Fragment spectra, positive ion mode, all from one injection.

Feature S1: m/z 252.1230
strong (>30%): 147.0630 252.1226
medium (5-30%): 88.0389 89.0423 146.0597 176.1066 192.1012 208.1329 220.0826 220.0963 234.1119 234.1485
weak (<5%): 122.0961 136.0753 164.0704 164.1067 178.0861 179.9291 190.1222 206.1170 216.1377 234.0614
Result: Likely formula C13H17NO4 ([M+H]+, ion C13H18NO4+). Confidence 0.85. Elutes at 1.9 min.
Peak assignments: 88.0389 C3H6NO2+ | 122.0961 C8H12N+ | 136.0753 C8H10NO+ | 146.0597 C9H8NO+ | 164.0704 C9H10NO2+ loss of C4H8O2 | 164.1067 C10H14NO+ loss of C3H4O3 | 176.1066 C11H14NO+ loss of C2H4O3 | 178.0861 C10H12NO2+ loss of C3H6O2 | 190.1222 C12H16NO+ loss of CH2O3 | 192.1012 C11H14NO2+ loss of C2H4O2 | 206.1170 C12H16NO2+ loss of CH2O2 | 208.1329 C12H18NO2+ loss of CO2 | 220.0963 C12H14NO3+ loss of CH4O | 234.1119 C13H16NO3+ loss of H2O | 252.1226 C13H18NO4+ (precursor)

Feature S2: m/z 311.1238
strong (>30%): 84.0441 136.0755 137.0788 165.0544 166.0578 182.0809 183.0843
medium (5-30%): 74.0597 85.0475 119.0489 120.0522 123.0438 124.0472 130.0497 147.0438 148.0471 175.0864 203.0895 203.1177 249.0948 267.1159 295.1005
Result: Likely Glutamyltyrosine, NC(CCC(=O)NC(Cc1ccc(O)cc1)C(=O)O)C(=O)O or a close isomer (C14H18N2O6, [M+H]+). Likely class: Carboxylic acids and derivatives. Confidence 0.87. Elutes at 1.9 min.
Peak assignments: 74.0597 C3H8NO+ | 84.0441 C4H6NO+ | 119.0489 C8H7O+ | 123.0438 C7H7O2+ | 130.0497 C5H8NO3+ | 136.0755 C8H10NO+ | 147.0438 C9H7O2+ | 165.0544 C9H9O3+ | 175.0864 C10H11N2O+ | 182.0809 C9H12NO3+ | 203.1177 C12H15N2O+
Possible structures for C14H18N2O6 [M+H]+ (probability): Glutamyltyrosine, NC(CCC(=O)NC(Cc1ccc(O)cc1)C(=O)O)C(=O)O, p=30% | none of these, p=70%

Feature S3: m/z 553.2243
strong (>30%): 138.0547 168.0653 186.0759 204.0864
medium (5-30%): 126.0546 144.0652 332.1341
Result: Tentatively beta-GalpNAc-(1->4)-[alpha-Fucp-(1->3)]-GlcpNAc, CC(=O)NC1C(OC2C(CO)OC(O)C(NC(C)=O)C2OC2OC(C)C(O)C(O)C2O)OC(CO)C(O)C1O or a related isomer (C22H38N2O15, [M+H-H2O]+). Likely class: Organooxygen compounds. Confidence 0.51. Elutes at 1.9 min.
Peak assignments: 126.0546 C6H8NO2+ | 138.0547 C7H8NO2+ | 144.0652 C6H10NO3+ | 168.0653 C8H10NO3+ | 186.0759 C8H12NO4+ | 204.0864 C8H14NO5+ | 332.1341 C14H22NO8+

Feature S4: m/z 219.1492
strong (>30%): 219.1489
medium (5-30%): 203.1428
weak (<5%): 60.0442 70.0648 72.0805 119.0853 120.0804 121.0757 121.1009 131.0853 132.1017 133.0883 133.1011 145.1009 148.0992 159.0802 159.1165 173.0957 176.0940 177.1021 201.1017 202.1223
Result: Best ion formula, uncertain: C13H19N2O+. Confidence 0.68. Elutes at 2.0 min.
Peak assignments: 60.0442 C2H6NO+ | 70.0648 C4H8N+ | 72.0805 C4H10N+ | 119.0853 C9H11+ | 120.0804 C8H10N+ loss of C5H9NO | 121.0757 C7H9N2+ loss of C6H10O | 121.1009 C9H13+ loss of C4H6N2O | 131.0853 C10H11+ loss of C3H8N2O | 133.1011 C10H13+ loss of C3H6N2O | 145.1009 C11H13+ loss of C2H6N2O | 148.0992 C9H12N2+• | 159.0802 C11H11O+ loss of C2H8N2 | 159.1165 C12H15+ loss of CH4N2O | 173.0957 C12H13O+ loss of CH6N2 | 176.0940 C10H12N2O+• | 177.1021 C10H13N2O+ loss of C3H6 | 202.1223 C13H16NO+ loss of NH3 | 219.1489 C13H19N2O+ (precursor)

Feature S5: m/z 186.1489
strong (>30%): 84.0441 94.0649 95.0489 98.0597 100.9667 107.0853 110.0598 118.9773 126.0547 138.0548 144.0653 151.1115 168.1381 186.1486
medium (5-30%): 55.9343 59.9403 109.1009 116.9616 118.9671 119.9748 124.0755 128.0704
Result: Likely formula C10H19NO2 ([M+H]+, ion C10H20NO2+). Confidence 0.78. Elutes at 2.0 min.
Peak assignments: 84.0441 C4H6NO+ | 94.0649 C6H8N+ loss of C4H12O2 | 95.0489 C6H7O+ loss of C4H13NO | 98.0597 C5H8NO+ loss of C5H12O | 107.0853 C8H11+ loss of C2H9NO2 | 109.1009 C8H13+ loss of C2H7NO2 | 124.0755 C7H10NO+ loss of C3H10O | 128.0704 C6H10NO2+ loss of C4H10 | 151.1115 C10H15O+ loss of H2O + NH3 | 168.1381 C10H18NO+ loss of H2O | 186.1486 C10H20NO2+ (precursor)
Possible structures for C10H19NO2 [M+H]+ (probability): Atagabalin, CC1CC(CN)(CC(=O)O)CC1C, p=23% | none of these, p=77%

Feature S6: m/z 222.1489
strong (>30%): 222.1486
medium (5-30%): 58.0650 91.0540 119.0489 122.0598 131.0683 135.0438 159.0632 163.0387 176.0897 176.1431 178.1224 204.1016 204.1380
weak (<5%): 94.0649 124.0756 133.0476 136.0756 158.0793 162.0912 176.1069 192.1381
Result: Best ion formula, uncertain: C13H20NO2+. Confidence 0.65. Elutes at 1.9 min.
Peak assignments: 58.0650 C3H8N+ | 91.0540 C7H7+ | 94.0649 C6H8N+ | 119.0489 C8H7O+ | 122.0598 C7H8NO+ | 124.0756 C7H10NO+ loss of C6H10O | 135.0438 C8H7O2+ loss of C5H13N | 136.0756 C8H10NO+ loss of C5H10O | 162.0912 C10H12NO+ loss of C3H8O | 176.1069 C11H14NO+ loss of C2H6O | 176.1431 C12H18N+ loss of CH2O2 | 178.1224 C11H16NO+ loss of C2H4O | 192.1381 C12H18NO+ loss of CH2O | 204.1380 C13H18NO+ loss of H2O | 222.1486 C13H20NO2+ (precursor)

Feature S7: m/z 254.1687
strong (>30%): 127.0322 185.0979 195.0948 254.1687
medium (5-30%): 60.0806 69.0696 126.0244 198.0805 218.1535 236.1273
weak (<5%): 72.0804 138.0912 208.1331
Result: Mass differences fit C3H9N to 195.0948. Candidate ion formulas, none certain: C13H24N3S+, score 0.62. Top candidate: [M+H]+ of C13H23N3S. Assuming C13H24N3S+: fragment formulas: 195.0948 C10H15N2S+, 127.0322 C5H7N2S+, 72.0804 C4H10N+, 69.0696 C5H9+, 60.0806 C3H10N+. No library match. Elutes at 1.9 min.

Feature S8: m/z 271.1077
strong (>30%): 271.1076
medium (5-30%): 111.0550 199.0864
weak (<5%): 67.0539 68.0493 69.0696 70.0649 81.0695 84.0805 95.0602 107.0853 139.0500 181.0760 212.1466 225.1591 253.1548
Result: Best ion formula, uncertain: C15H15N2O3+. Confidence 0.64. Elutes at 2.0 min.
Peak assignments: 67.0539 C5H7+ | 68.0493 C4H6N+ | 69.0696 C5H9+ | 70.0649 C4H8N+ | 81.0695 C6H9+ | 84.0805 C5H10N+ | 95.0602 C5H7N2+ | 107.0853 C8H11+ | 111.0550 C5H7N2O+ | 139.0500 C6H7N2O2+ | 181.0760 C12H9N2+ loss of C3H6O3 | 199.0864 C12H11N2O+ loss of C3H4O2 | 271.1076 C15H15N2O3+ (precursor)

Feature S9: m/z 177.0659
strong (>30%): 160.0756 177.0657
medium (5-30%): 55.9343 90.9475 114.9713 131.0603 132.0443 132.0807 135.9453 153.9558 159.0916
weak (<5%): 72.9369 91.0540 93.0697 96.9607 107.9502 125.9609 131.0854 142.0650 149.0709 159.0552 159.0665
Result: Best ion formula, uncertain: C9H9N2O2+. This spectrum alone may not be enough to confirm it. Elutes at 1.9 min.

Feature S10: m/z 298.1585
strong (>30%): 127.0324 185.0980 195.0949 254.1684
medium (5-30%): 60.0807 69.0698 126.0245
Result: Best ion formula, uncertain: C14H24N3O2S+. Confidence 0.77. Elutes at 1.9 min.
Peak assignments: 60.0807 C3H10N+ | 69.0698 C5H9+ | 126.0245 C5H6N2S+• | 127.0324 C5H7N2S+ | 195.0949 C10H15N2S+ | 254.1684 C13H24N3S+ loss of CO2

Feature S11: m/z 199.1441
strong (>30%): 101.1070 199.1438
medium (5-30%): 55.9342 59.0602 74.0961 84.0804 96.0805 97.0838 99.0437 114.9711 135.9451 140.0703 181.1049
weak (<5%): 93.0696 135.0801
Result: Best ion formula, uncertain: C10H19N2O2+. Confidence 0.77. Elutes at 1.9 min.
Peak assignments: 59.0602 C2H7N2+ | 74.0961 C4H12N+ | 84.0804 C5H10N+ | 93.0696 C7H9+ | 96.0805 C6H10N+ | 99.0437 C5H7O2+ | 101.1070 C5H13N2+ loss of C5H6O2 | 135.0801 C9H11O+ loss of CH8N2O | 140.0703 C7H10NO2+ loss of C3H9N | 199.1438 C10H19N2O2+ (precursor)

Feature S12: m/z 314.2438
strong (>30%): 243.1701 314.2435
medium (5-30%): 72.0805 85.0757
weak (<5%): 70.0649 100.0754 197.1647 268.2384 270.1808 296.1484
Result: Best ion formula, uncertain: C16H32N3O3+. Confidence 0.77. Elutes at 2.0 min.
Peak assignments: 70.0649 C4H8N+ | 72.0805 C4H10N+ | 85.0757 C4H9N2+ | 100.0754 C5H10NO+ | 197.1647 C11H21N2O+ | 243.1701 C12H23N2O3+ loss of C4H9N | 268.2384 C15H30N3O+ loss of CH2O2 | 270.1808 C13H24N3O3+ loss of C3H8 | 314.2435 C16H32N3O3+ (precursor)

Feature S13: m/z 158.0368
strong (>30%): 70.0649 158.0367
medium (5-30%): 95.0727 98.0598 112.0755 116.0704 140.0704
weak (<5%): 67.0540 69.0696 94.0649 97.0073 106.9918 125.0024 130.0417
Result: Best ion formula, uncertain: C7H9ClNO+. Confidence 0.51. Elutes at 2.0 min.
Peak assignments: 67.0540 C5H7+ loss of C2H2ClNO | 69.0696 C5H9+ loss of C2ClNO | 70.0649 C4H8N+ loss of C3HClO | 94.0649 C6H8N+ loss of CHClO | 98.0598 C5H8NO+ loss of C2HCl | 130.0417 C6H9ClN+ loss of CO | 158.0367 C7H9ClNO+ (precursor)

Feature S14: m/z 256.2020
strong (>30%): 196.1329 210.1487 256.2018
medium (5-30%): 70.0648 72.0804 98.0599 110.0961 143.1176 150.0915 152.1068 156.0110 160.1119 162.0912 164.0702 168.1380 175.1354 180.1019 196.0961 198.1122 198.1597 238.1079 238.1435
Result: Fragments with one fitting formula: 168.1380 C10H18NO+, 152.1068 C9H14NO+, 143.1176 C7H15N2O+, 110.0961 C7H12N+, 98.0599 C5H8NO+, 72.0804 C4H10N+, 70.0648 C4H8N+. No formula scored well. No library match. Elutes at 1.8 min.

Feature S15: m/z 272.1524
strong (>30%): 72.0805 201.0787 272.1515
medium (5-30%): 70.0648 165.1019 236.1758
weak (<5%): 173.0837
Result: Likely formula C13H22ClN3O ([M+H]+, ion C13H23ClN3O+). Confidence 0.72. Elutes at 2.0 min.
Peak assignments: 70.0648 C4H8N+ | 72.0805 C4H10N+ | 165.1019 C9H13N2O+ | 173.0837 C8H14ClN2+ loss of C5H9NO | 201.0787 C9H14ClN2O+ loss of C4H9N | 236.1758 C13H22N3O+ loss of HCl | 272.1515 C13H23ClN3O+ (precursor)

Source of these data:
Acquired on: Orbitrap Fusion Lumos
Method: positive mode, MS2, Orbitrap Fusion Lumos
Material: algal extract
Dataset: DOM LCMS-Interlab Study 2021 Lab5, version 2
